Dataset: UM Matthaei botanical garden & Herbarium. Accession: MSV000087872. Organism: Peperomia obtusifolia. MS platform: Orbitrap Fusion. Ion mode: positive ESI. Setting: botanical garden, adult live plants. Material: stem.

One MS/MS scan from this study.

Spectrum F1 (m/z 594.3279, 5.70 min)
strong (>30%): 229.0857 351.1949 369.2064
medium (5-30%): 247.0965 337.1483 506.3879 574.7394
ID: Best ion formula, uncertain: C28H50NO12+. What was isolated is the M+2 isotope of that ion. Estimated probability 0.67.
